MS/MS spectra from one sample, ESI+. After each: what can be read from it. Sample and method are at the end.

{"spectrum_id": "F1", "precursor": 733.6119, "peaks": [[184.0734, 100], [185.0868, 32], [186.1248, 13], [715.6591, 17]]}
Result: Tentative composition C41H84N2O6P+. What was isolated is the M+2 isotope of that ion. RT = 1212 s

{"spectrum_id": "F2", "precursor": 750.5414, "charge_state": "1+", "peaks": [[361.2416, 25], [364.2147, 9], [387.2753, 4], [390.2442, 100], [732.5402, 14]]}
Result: A weak lead: PE 38:4, C43H78NO8P, [M+H-H2O]+. A better scan would help confirm this. RT = 1220 s.
Fragment ions: m/z 361.2416 C25H31NO+•; m/z 390.2442 C26H32NO2+

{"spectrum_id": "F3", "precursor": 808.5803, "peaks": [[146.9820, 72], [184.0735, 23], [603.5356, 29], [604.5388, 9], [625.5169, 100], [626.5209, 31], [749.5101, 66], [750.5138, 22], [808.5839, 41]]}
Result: Composition C44H84NNaO8P+; not identified further. Likely class: Glycerophospholipids. RT = 1241 s.
Fragment ions: m/z 146.9820 C2H5NaO4P+; m/z 749.5101 C41H75NaO8P+; m/z 808.5839 precursor

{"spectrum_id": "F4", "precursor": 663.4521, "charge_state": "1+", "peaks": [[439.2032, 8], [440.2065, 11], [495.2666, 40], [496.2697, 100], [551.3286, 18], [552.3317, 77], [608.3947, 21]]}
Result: Likely Tris(2,4-di-tert-butylphenyl)phosphate, CC(C)(C)c1ccc(OP(=O)(Oc2ccc(C(C)(C)C)cc2C(C)(C)C)Oc2ccc(C(C)(C)C)cc2C(C)(C)C)c(C(C)(C)C)c1 (C42H63O4P, [M+H]+). RT = 1257 s

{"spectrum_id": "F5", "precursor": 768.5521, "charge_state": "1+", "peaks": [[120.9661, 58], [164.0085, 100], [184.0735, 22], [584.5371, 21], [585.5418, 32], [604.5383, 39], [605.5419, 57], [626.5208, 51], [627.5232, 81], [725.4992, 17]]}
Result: Likely the lipid PE 36:1 (C41H80NO8P, [M+Na]+). RT = 1265 s.
Fragment ions: m/z 164.0085 C2H8NNaO4P+

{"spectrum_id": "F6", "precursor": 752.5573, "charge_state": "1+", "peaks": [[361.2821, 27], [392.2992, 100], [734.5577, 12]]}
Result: Tentative composition C43H79NO7P+. A better scan would help confirm this. RT = 1303 s

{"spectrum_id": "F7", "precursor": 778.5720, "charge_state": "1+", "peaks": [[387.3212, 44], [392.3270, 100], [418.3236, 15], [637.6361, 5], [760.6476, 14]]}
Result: Tentative composition C45H81NO7P+. A better scan would help confirm this. RT = 1310 s.
Fragment ions: m/z 392.3270 C21H47NO3P+

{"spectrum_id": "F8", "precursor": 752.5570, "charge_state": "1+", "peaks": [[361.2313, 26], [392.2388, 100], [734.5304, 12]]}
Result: Tentative composition C43H79NO7P+. A better scan would help confirm this. RT = 1312 s

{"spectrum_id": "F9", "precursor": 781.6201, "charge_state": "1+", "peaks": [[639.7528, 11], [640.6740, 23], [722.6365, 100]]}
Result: Tentative composition C43H87N2NaO6P+. A better scan would help confirm this. RT = 1321 s

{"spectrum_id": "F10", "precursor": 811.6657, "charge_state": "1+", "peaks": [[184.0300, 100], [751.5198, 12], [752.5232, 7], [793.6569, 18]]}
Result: Tentative composition C47H92N2O6P+. A better scan would help confirm this. RT = 1323 s

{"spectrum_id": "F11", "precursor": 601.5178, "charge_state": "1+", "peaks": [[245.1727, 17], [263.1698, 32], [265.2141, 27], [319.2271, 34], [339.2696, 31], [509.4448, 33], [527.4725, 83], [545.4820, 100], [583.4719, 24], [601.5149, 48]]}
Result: Tentative composition C39H69O4+. A better scan would help confirm this. Some main peaks are unassigned, so the spectrum may be mixed. RT = 1339 s

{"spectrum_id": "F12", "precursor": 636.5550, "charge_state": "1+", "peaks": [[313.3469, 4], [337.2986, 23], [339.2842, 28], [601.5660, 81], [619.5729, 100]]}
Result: Tentative composition C39H74NO5+. A better scan would help confirm this. Some main peaks are unassigned, so the spectrum may be mixed. RT = 1349 s

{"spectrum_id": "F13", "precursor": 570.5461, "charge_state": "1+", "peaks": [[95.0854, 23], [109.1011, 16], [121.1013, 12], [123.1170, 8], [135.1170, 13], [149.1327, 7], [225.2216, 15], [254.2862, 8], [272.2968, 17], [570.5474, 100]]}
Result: Tentative composition C35H72NO4+. A better scan would help confirm this. RT = 1352 s.
Fragment ions: m/z 95.0854 C7H11+; m/z 109.1011 C8H13+; m/z 121.1013 C9H13+; m/z 123.1170 C9H15+; m/z 135.1170 C10H15+; m/z 149.1327 C11H17+; m/z 225.2216 C15H29O+; m/z 570.5474 precursor

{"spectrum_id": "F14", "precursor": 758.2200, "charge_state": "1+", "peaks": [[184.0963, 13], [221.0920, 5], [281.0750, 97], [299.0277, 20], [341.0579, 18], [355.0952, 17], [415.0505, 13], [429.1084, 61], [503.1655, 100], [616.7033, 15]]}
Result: Likely siloxane background ion. A better scan would help confirm this. RT = 1360 s

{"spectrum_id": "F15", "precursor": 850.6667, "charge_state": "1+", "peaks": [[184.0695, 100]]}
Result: Composition C50H93NO7P+; not identified further. RT = 1367 s

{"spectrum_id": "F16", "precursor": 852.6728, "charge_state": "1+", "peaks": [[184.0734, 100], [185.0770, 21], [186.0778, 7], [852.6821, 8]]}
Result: Likely the lipid PC O-42:5 (C50H92NO7P, [M+H]+). What was isolated is the M+2 isotope of that ion. RT = 1371 s

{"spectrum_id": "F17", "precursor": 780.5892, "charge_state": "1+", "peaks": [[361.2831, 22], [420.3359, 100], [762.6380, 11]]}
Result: Tentative composition C45H83NO7P+. Likely class: Glycerophospholipids. RT = 1378 s

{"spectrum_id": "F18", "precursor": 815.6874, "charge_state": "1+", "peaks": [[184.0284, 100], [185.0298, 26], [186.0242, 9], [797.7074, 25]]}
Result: A weak lead: SM 42:2;O2, C47H93N2O6P, [M+H]+. What was isolated is the M+2 isotope of that ion. RT = 1390 s

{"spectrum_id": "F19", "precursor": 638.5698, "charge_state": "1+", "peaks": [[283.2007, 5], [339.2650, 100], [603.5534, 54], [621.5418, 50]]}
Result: Likely inorganic or metal-containing ion. RT = 1393 s

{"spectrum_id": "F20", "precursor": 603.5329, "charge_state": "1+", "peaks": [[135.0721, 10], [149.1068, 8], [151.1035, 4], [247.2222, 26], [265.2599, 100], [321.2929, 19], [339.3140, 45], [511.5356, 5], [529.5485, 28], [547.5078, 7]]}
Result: Tentative composition C39H71O4+. Some main peaks are unassigned, so the spectrum may be mixed. RT = 1393 s

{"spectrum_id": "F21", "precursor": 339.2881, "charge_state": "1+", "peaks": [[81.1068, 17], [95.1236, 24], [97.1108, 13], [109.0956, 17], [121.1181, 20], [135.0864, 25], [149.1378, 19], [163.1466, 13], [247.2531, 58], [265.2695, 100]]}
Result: Composition C21H39O3+; not identified further. A better scan would help confirm this. Some main peaks are unassigned, so the spectrum may be mixed. RT = 1394 s

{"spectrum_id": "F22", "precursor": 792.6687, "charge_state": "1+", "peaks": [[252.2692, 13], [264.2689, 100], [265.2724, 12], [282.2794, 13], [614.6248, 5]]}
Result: Likely the lipid HexCer 42:2;O2 (C48H91NO8, [M+H-H2O]+). RT = 1400 s.
Fragment ions: m/z 252.2692 C17H34N+; m/z 264.2689 C18H34N+; m/z 282.2794 C18H36NO+; m/z 614.6248 C42H80NO+

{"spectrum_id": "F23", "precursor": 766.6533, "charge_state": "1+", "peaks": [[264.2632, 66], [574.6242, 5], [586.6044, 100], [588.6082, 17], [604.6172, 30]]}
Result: A weak lead: HexCer 40:1;O2, C46H89NO8, [M+H-H2O]+. RT = 1405 s

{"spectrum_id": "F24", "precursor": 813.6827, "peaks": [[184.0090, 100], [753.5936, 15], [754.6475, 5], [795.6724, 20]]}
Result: Tentative composition C47H94N2O6P+. A better scan would help confirm this. RT = 1407 s

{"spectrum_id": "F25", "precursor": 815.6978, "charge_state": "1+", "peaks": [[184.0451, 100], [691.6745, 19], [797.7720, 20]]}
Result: Tentative composition C47H96N2O6P+. RT = 1438 s

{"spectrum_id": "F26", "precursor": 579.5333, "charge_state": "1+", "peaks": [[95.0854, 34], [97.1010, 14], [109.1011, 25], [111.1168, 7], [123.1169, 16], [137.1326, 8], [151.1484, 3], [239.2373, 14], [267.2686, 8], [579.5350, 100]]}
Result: Tentative composition C37H71O4+. RT = 1440 s.
Fragment ions: m/z 95.0854 C7H11+; m/z 97.1010 C7H13+; m/z 109.1011 C8H13+; m/z 111.1168 C8H15+; m/z 123.1169 C9H15+; m/z 137.1326 C10H17+; m/z 151.1484 C11H19+; m/z 239.2373 C16H31O+; m/z 267.2686 C18H35O+; m/z 579.5350 precursor

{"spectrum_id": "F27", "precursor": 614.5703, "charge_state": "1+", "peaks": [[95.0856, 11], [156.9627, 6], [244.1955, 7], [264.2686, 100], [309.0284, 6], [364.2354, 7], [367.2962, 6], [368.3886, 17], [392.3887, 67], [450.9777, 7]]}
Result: Tentative composition C37H76NO5+. A better scan would help confirm this. RT = 1446 s.
Fragment ions: m/z 95.0856 C7H11+; m/z 264.2686 C18H34N+; m/z 368.3886 C24H50NO+

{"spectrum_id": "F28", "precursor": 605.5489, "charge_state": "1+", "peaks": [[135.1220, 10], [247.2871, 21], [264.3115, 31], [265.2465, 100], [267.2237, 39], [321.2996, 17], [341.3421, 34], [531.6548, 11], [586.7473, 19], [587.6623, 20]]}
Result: Tentative composition C39H73O4+. RT = 1452 s

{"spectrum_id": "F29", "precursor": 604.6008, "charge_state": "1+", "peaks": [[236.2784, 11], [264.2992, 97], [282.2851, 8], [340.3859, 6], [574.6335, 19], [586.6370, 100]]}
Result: Tentative composition C40H78NO2+. A better scan would help confirm this. Some main peaks are unassigned, so the spectrum may be mixed. RT = 1461 s

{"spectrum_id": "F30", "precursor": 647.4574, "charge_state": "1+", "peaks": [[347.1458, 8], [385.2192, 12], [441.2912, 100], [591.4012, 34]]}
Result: Likely Irgafos 168, CC(C)(C)c1ccc(OP(Oc2ccc(C(C)(C)C)cc2C(C)(C)C)Oc2ccc(C(C)(C)C)cc2C(C)(C)C)c(C(C)(C)C)c1 (C42H63O3P, [M+H]+). Likely class: Benzene and substituted derivatives. RT = 1471 s.
Candidates for C42H63O3P [M+H]+, with the chance of each: 0.75 Irgafos 168, CC(C)(C)c1ccc(OP(Oc2ccc(C(C)(C)C)cc2C(C)(C)C)Oc2ccc(C(C)(C)C)cc2C(C)(C)C)c(C(C)(C)C)c1; 0.04 tris(2,5-dibutylphenyl) phosphite, CCCCc1ccc(CCCC)c(OP(Oc2cc(CCCC)ccc2CCCC)Oc2cc(CCCC)ccc2CCCC)c1; 0.21 not listed

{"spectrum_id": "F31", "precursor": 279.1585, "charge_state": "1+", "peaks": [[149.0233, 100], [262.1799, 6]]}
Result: Ion C16H23O4+, likely [M+H]+ of C16H22O4; structure open. Likely class: Benzene and substituted derivatives. RT = 1474 s.
Candidates for C16H22O4 [M+H]+, with the chance of each: 0.30 Dibutyl phthalate, CCCCOC(=O)c1ccccc1C(=O)OCCCC; 0.11 Diisobutyl phthalate, CC(C)COC(=O)c1ccccc1C(=O)OCC(C)C; 0.07 MEHP, CCCCC(CC)COC(=O)c1ccccc1C(=O)O; 0.05 Octyl hydrogen phthalate, CCCCCCCCOC(=O)c1ccccc1C(=O)O; 0.47 not listed
Fragment ions: m/z 149.0233 C8H5O3+

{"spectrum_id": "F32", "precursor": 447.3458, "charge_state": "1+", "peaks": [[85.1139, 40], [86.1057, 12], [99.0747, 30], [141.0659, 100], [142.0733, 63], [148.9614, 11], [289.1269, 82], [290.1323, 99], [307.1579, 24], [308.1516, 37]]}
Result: Tentative composition C28H47O4+. A better scan would help confirm this. Some main peaks are unassigned, so the spectrum may be mixed. RT = 1479 s

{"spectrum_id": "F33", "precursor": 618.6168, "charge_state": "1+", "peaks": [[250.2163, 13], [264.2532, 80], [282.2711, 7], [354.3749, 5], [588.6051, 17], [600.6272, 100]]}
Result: Composition C41H80NO2+; not identified further. A better scan would help confirm this. Some main peaks are unassigned, so the spectrum may be mixed. RT = 1488 s

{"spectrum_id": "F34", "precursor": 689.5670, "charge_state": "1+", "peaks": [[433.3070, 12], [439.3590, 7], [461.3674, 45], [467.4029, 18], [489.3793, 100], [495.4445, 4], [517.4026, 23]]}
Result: Composition C41H78NaO6+; not identified further. A better scan would help confirm this. Some main peaks are unassigned, so the spectrum may be mixed. RT = 1503 s

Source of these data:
Sample origin: Homo sapiens
MS platform: LTQ Velos ETD
Material: blood plasma
Method: LC-MS/MS lipidomics positive mode
Clinical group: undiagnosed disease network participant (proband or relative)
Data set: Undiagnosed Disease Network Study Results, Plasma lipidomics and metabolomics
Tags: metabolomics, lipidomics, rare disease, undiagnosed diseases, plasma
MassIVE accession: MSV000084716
